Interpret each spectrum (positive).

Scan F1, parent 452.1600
very strong (over 50%): [120.081 [C8H10N+] / 331.140 [C16H19N4O4+]]
strong (15 to 50%): [70.065 [C4H8N+] / 72.081 [C4H10N+] / 84.081 [C5H10N+] / 86.096 [C5H12N+] / 146.027 [C5H8NO2S+] / 268.107 / 305.090 / 314.112 [C8H20N5O6S+]]
Interpretation: Ion formula probably C19H26N5O6S+. Retention time: 1.0 min.

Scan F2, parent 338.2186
very strong (over 50%): [122.071 [C6H8N3+]]
strong (15 to 50%): [120.081 [C8H10N+] / 338.218 [C16H28N5O3+ precursor]]
medium (4 to 15%): [72.081 [C4H10N+] / 84.081 [C5H10N+] / 136.076 [C8H10NO+] / 166.086 [C9H12NO2+] / 176.107 [C11H14NO+] / 193.097 [C10H13N2O2+] / 217.155 [C10H21N2O3+]]
Interpretation: Ion formula probably C16H28N5O3+. Retention time: 1.1 min.

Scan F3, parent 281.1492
very strong (over 50%): [72.081 [C4H10N+]]
strong (15 to 50%): [86.097 [C5H12N+] / 120.081 [C8H10N+] / 182.081 [C9H12NO3+ (loss of C5H9NO)] / 281.150 [C14H21N2O4+ precursor]]
medium (4 to 15%): [70.065 [C4H8N+] / 84.081 [C5H10N+] / 129.102 [C6H13N2O+] / 136.076 [C8H10NO+] / 163.123 [C10H15N2+]]
Interpretation: [M+H]+ of C14H20N2O4; probably Val-Tyr, CC(C)C(N)C(=O)NC(Cc1ccc(O)cc1)C(=O)O or a near isomer. Class: Carboxylic acids and derivatives. Retention time: 1.1 min.
Ranked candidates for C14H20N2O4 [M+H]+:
- Val-Tyr, CC(C)C(N)C(=O)NC(Cc1ccc(O)cc1)C(=O)O, p=43%
- something else, p=57%

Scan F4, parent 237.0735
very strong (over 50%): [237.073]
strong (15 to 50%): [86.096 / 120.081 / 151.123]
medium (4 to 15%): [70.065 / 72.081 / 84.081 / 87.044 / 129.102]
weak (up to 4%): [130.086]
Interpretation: Low-mass fragments fit 130.086 C6H12NO2+, 129.102 C6H13N2O+, 87.044 C4H7O2+, 86.096 C5H12N+, 84.081 C5H10N+, 72.081 C4H10N+, 70.065 C4H8N+. Often a marker: 86.096 (leucine or isoleucine immonium), 84.081 (lysine or pipecolate immonium), 70.065 (proline immonium); isomers are possible. Retention time: 1.1 min.

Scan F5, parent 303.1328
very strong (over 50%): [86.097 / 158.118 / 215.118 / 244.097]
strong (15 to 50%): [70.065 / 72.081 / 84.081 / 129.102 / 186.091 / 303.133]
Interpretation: Tentative formulas, best first: C16H19N2O4+, score 0.78. Top candidate: [M+H]+ of C16H18N2O4. Under C16H19N2O4+: fragment formulas: 244.097 C14H14NO3+, 215.118 C13H15N2O+, 186.091 C12H12NO+, 129.102 C6H13N2O+, 86.097 C5H12N+, 84.081 C5H10N+, 72.081 C4H10N+, 70.065 C4H8N+. Retention time: 1.1 min.

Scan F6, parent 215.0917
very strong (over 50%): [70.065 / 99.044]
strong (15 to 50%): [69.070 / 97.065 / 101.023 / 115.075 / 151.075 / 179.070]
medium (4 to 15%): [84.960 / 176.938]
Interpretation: Precursor loses 2 H2O to 179.070, CH2O2 + H2O to 151.075. Low-mass fragments fit 115.075 C6H11O2+, 101.023 C4H5O3+, 99.044 C5H7O2+, 97.065 C6H9O+, 70.065 C4H8N+, 69.070 C5H9+. Often a marker: 70.065 (proline immonium); isomers are possible. Retention time: 1.1 min.

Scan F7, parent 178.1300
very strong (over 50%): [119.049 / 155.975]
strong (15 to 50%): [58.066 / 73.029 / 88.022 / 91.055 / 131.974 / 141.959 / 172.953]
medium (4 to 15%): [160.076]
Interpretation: Low-mass fragments fit 58.066 C3H8N+. Retention time: 1.1 min.

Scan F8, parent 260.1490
very strong (over 50%): [84.081 [C5H10N+] / 86.097 [C5H12N+]]
strong (15 to 50%): [70.065 [C4H8N+] / 84.044 [C4H6NO+] / 129.102 / 132.102 [C6H14NO2+] / 144.081 [C10H10N+] / 188.071 / 197.129 / 237.908]
Interpretation: Ion formula probably C12H22NO5+. Class: Carboxylic acids and derivatives. Retention time: 1.1 min.

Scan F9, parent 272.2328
very strong (over 50%): [142.123 [C8H16NO+] / 272.233 [C14H30N3O2+ precursor]]
strong (15 to 50%): [70.065 [C4H8N+] / 72.081 [C4H10N+] / 84.081 [C5H10N+] / 86.097 [C5H12N+] / 105.070 [C8H9+] / 107.049 [C7H7O+] / 129.103 [C6H13N2O+] / 192.910]
Interpretation: Ion formula probably C14H30N3O2+. Retention time: 1.2 min.

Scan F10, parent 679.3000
very strong (over 50%): [143.070 [C7H11O3+]]
strong (15 to 50%): [85.028 [C4H5O2+] / 97.029 [C5H5O2+] / 101.060 [C5H9O2+] / 185.081 [C9H13O4+]]
medium (4 to 15%): [59.050 [C3H7O+] / 81.034 [C5H5O+] / 113.060 [C6H9O2+] / 167.070 [C9H11O3+] / 605.711]
Interpretation: Ion formula probably C27H51O19+. Another ion of the same compound would help confirm this. Retention time: 1.2 min.

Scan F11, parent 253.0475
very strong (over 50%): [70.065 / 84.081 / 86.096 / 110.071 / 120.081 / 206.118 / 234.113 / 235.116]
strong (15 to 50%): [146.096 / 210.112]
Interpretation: Low-mass fragments fit 120.081 C8H10N+, 110.071 C5H8N3+, 86.096 C5H12N+, 84.081 C5H10N+, 70.065 C4H8N+. Often a marker: 120.081 (phenylalanine immonium), 110.071 (histidine immonium), 86.096 (leucine or isoleucine immonium); isomers are possible. Retention time: 1.2 min.

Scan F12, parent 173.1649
very strong (over 50%): [156.138 [C9H18NO+ (loss of NH3)]]
strong (15 to 50%): [150.014]
medium (4 to 15%): [85.065 [C5H9O+ (loss of C4H12N2)] / 90.055 / 99.081 [C6H11O+ (loss of C3H10N2)] / 122.019 / 126.091 / 127.095 / 130.040 / 157.142]
Interpretation: Ion C9H21N2O+, likely [M+H]+ of C9H20N2O; structure open. Retention time: 1.2 min.
Ranked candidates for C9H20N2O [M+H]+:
- N-(3-aminopropyl)hexanamide, CCCCCC(=O)NCCCN (in silico), p=13%
- N-(3-aminopropyl)-2,3-dimethylbutanamide, CC(C)C(C)C(=O)NCCCN, p=5%
- N-(3-aminopropyl)-3-methylpentanamide, CCC(C)CC(=O)NCCCN, p=3%
- something else, p=79%

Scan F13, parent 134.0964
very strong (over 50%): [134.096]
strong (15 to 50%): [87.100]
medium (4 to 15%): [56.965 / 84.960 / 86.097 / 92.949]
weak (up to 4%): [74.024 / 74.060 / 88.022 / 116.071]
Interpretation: Ion formula probably C9H12N+. Retention time: 1.2 min.

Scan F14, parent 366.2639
very strong (over 50%): [86.060 [C4H8NO+] / 86.097 [C5H12N+] / 120.081 [C8H10N+] / 136.076 [C8H10NO+] / 366.264 [C21H36NO4+ precursor]]
strong (15 to 50%): [70.065 [C4H8N+] / 72.081 [C4H10N+] / 84.081 [C5H10N+] / 249.160 / 277.195 [C21H25+ (loss of H11NO4)]]
Interpretation: Ion formula probably C21H36NO4+. This spectrum alone may not be enough to confirm it. Retention time: 1.2 min.

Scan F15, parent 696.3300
very strong (over 50%): [143.070 [C7H11O3+]]
strong (15 to 50%): [85.029 [C4H5O2+] / 97.028 [C5H5O2+] / 101.060 [C5H9O2+] / 185.081 [C9H13O4+]]
medium (4 to 15%): [81.034 [C5H5O+] / 87.044 [C4H7O2+] / 113.060 [C6H9O2+] / 127.039 [C6H7O3+] / 203.092 [C9H15O5+]]
Interpretation: Ion C27H54NO19+, likely [M+NH4]+ of C27H50O19; structure open. Retention time: 1.3 min.

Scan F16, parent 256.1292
very strong (over 50%): [70.065 [C4H8N+]]
strong (15 to 50%): [211.108 [C10H15N2O3+ (loss of CH3NO)] / 232.929 / 238.144 / 256.128 [C11H18N3O4+ precursor]]
medium (4 to 15%): [84.960 / 89.060 [C4H9O2+] / 139.087 [C7H11N2O+] / 238.108 / 250.938]
Interpretation: Ion formula probably C11H18N3O4+. Retention time: 1.3 min.

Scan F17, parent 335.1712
very strong (over 50%): [152.107 [C9H14NO+]]
strong (15 to 50%): [70.065 [C4H8N+] / 72.081 [C4H10N+] / 86.097 [C5H12N+] / 110.071 [C5H8N3+] / 156.077 [C6H10N3O2+] / 180.102 [C10H14NO2+] / 217.137 / 335.168 [C16H23N4O4+ precursor]]
medium (4 to 15%): [172.116]
Interpretation: Ion C16H23N4O4+, likely [M+H]+ of C16H22N4O4; structure open. Class: Carboxylic acids and derivatives. Retention time: 1.3 min.
Ranked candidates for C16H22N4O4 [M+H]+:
- CCC=CC(=O)N1CCCC1C(=O)NC(Cc1cnc[nH]1)C(=O)O (in silico), p=10%
- something else, p=90%

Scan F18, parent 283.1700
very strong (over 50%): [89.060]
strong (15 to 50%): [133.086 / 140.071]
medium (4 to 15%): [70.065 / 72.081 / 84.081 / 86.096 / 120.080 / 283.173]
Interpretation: Low-mass fragments fit 133.086 C6H13O3+, 89.060 C4H9O2+, 86.096 C5H12N+, 84.081 C5H10N+, 72.081 C4H10N+, 70.065 C4H8N+. Often a marker: 133.086 (polyethylene glycol unit), 89.060 (polyethylene glycol unit); isomers are possible. Retention time: 1.4 min.

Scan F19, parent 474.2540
very strong (over 50%): [70.066 [C4H8N+] / 86.097 [C5H12N+]]
strong (15 to 50%): [72.081 [C4H10N+] / 183.112 [C9H15N2O2+] / 244.092 [C9H14N3O5+] / 245.113 [C10H17N2O5+] / 267.168]
medium (4 to 15%): [201.122 / 229.118 [C10H17N2O4+] / 243.134 [C11H19N2O4+]]
Interpretation: Ion formula probably C20H36N5O8+. This scan alone may not settle the call. Retention time: 1.4 min.

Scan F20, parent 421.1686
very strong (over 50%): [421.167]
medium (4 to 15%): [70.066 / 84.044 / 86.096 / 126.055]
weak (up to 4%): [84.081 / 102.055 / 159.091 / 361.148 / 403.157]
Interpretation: Tentative formulas, best first: C22H27ClFN2O3+, score 0.35. Precursor loses H2O to 403.157, C2H4O2 to 361.148. Low-mass fragments fit 159.091 C10H11N2+, 102.055 C4H8NO2+, 86.096 C5H12N+, 84.081 C5H10N+, 84.044 C4H6NO+, 70.066 C4H8N+. Often a marker: 159.091 (tryptophan immonium), 86.096 (leucine or isoleucine immonium), 84.081 (lysine or pipecolate immonium); isomers are possible. Retention time: 1.4 min.

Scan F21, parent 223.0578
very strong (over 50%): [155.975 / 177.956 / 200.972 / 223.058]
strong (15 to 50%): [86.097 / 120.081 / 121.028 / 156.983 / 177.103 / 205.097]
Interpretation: Not annotated. Retention time: 1.4 min.

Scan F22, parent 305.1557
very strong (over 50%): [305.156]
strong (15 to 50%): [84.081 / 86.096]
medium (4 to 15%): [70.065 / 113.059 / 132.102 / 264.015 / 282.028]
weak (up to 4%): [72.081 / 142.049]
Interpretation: Low-mass fragments fit 86.096 C5H12N+, 84.081 C5H10N+, 72.081 C4H10N+, 70.065 C4H8N+. Often a marker: 86.096 (leucine or isoleucine immonium), 84.081 (lysine or pipecolate immonium), 70.065 (proline immonium); isomers are possible. Retention time: 1.4 min.

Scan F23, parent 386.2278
very strong (over 50%): [386.229 [C18H32N3O6+ precursor]]
strong (15 to 50%): [70.065 [C4H8N+] / 110.071 [C5H8N3+] / 340.223 [C17H30N3O4+ (loss of CH2O2)]]
medium (4 to 15%): [84.081 [C5H10N+] / 86.096 [C5H12N+] / 95.060 [C5H7N2+] / 156.077 [C6H10N3O2+] / 217.119 [C9H17N2O4+] / 229.155 [C11H21N2O3+]]
Interpretation: Ion formula probably C18H32N3O6+. Retention time: 1.5 min.

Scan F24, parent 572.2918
very strong (over 50%): [276.144 [C12H22NO6+]]
strong (15 to 50%): [86.097 [C5H12N+] / 230.138 [C11H20NO4+] / 258.134 [C12H20NO5+]]
medium (4 to 15%): [70.065 [C4H8N+] / 85.028 [C4H5O2+] / 132.102 [C6H14NO2+] / 143.071 [C7H11O3+] / 144.102 [C7H14NO2+] / 248.148 [C11H22NO5+]]
Interpretation: Ion C24H46NO14+, likely [M+H]+ of C24H45NO14; structure open. Retention time: 1.5 min.

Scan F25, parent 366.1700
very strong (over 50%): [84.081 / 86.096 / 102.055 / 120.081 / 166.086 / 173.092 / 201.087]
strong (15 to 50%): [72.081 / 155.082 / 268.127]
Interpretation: Low-mass fragments fit 173.092 C7H13N2O3+, 155.082 C7H11N2O2+, 120.081 C8H10N+, 102.055 C4H8NO2+, 86.096 C5H12N+, 84.081 C5H10N+, 72.081 C4H10N+. Often a marker: 120.081 (phenylalanine immonium), 86.096 (leucine or isoleucine immonium), 84.081 (lysine or pipecolate immonium); isomers are possible. Retention time: 1.5 min.

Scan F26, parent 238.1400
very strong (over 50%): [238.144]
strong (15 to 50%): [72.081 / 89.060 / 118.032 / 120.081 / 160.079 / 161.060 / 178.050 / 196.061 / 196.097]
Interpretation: Low-mass fragments fit 89.060 C4H9O2+, 72.081 C4H10N+. Often a marker: 89.060 (polyethylene glycol unit); isomers are possible. Retention time: 1.5 min.

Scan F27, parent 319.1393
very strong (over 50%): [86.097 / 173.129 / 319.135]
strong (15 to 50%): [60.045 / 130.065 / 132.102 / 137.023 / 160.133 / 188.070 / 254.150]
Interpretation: Tentative formulas, best first: C15H19N4O4+, score 0.75. Top candidate: [M+H]+ of C15H18N4O4. Under C15H19N4O4+: peaks explained: 188.070 C11H10NO2+, 137.023 C7H5O3+, 132.102 C6H14NO2+, 130.065 C9H8N+, 86.097 C5H12N+, 60.045 C2H6NO+. Retention time: 1.5 min.

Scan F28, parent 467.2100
very strong (over 50%): [120.081 [C8H10N+]]
strong (15 to 50%): [203.103 [C8H15N2O4+] / 231.096 [C7H16N2NaO5+] / 237.124 [C12H17N2O3+]]
medium (4 to 15%): [70.065 [C4H8N+] / 74.060 [C3H8NO+] / 102.055 [C4H8NO2+] / 140.071 [C7H10NO2+] / 168.065 [C8H10NO3+] / 467.212 [C19H32N4NaO8+ precursor]]
Interpretation: Ion formula probably C19H32N4NaO8+. Another ion of the same compound would help confirm this. Retention time: 1.5 min.

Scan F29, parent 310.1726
very strong (over 50%): [211.105 [C8H16N2NaO3+ (loss of C5H9NO)] / 310.173 [C13H25N3NaO4+ precursor]]
strong (15 to 50%): [84.081 [C5H10N+]]
medium (4 to 15%): [70.065 [C4H8N+] / 86.096 [C5H12N+] / 130.086 [C6H12NO2+] / 140.068 [C5H11NNaO2+] / 177.113 [C8H17O4+]]
weak (up to 4%): [120.081 [C8H10N+] / 129.102 [C6H13N2O+]]
Interpretation: Ion C13H25N3NaO4+, likely [M+Na]+ of C13H25N3O4; structure open. Retention time: 1.5 min.
Ranked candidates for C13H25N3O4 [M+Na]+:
- Gly-Ile-Val, CCC(C)C(NC(=O)CN)C(=O)NC(C(=O)O)C(C)C, p=12%
- Gly-Leu-Val, CC(C)CC(NC(=O)CN)C(=O)NC(C(=O)O)C(C)C, p=4%
- Ile-Gly-Val, CCC(C)C(N)C(=O)NCC(=O)NC(C(=O)O)C(C)C, p=3%
- something else, p=81%

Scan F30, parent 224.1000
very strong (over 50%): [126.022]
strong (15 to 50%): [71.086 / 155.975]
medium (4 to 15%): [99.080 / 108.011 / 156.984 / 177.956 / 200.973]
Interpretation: Low-mass fragments fit 99.080 C6H11O+, 71.086 C5H11+. Retention time: 1.5 min.

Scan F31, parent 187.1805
very strong (over 50%): [170.154 [C10H20NO+ (loss of NH3)]]
strong (15 to 50%): [72.081 [C4H10N+] / 187.181 [C10H23N2O+ precursor]]
medium (4 to 15%): [55.935 / 71.086 [C5H11+] / 99.081 [C6H11O+ (loss of C4H12N2)] / 123.945 / 163.940 / 170.060 / 171.158]
Interpretation: [M+H]+ of C10H22N2O; a weak lead is putrescine-C6:0, CCCCCC(=O)NCCCCN or something close to it. This structure is predicted, not taken from a compound database. Class: Carboximidic acids and derivatives. Retention time: 1.5 min.
Ranked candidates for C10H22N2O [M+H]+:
- putrescine-C6:0, CCCCCC(=O)NCCCCN (in silico), p=59%
- something else, p=41%

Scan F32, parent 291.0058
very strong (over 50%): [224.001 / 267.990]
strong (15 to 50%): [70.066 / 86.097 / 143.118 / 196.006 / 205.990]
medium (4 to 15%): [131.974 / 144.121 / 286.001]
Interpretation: Low-mass fragments fit 86.097 C5H12N+, 70.066 C4H8N+. Often a marker: 86.097 (leucine or isoleucine immonium), 70.066 (proline immonium); isomers are possible. Retention time: 1.5 min.

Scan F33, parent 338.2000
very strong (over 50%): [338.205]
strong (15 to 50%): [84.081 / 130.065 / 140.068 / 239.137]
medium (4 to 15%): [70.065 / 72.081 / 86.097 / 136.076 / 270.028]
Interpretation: Low-mass fragments fit 136.076 C8H10NO+, 130.065 C9H8N+, 86.097 C5H12N+, 84.081 C5H10N+, 72.081 C4H10N+, 70.065 C4H8N+. Often a marker: 136.076 (tyrosine immonium), 130.065 (indole methylene), 86.097 (leucine or isoleucine immonium); isomers are possible. Retention time: 1.5 min.

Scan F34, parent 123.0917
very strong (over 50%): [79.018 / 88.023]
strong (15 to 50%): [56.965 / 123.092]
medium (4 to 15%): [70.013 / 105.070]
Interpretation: Ion formula probably C7H11N2+. This spectrum alone may not be enough to confirm it. Much of the strong signal is not assigned to this ion. Retention time: 1.6 min.

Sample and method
Species: Homo sapiens
Instrument: Q Exactive
Preparation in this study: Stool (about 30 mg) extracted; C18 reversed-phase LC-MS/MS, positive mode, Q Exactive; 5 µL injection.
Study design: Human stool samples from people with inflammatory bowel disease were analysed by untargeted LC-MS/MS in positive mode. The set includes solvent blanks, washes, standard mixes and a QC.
Sample: method: C18 reversed-phase, positive mode, Q Exactive; material: feces; clinical group: inflammatory bowel disease
Title: SEED - Hyperbaric
Accession: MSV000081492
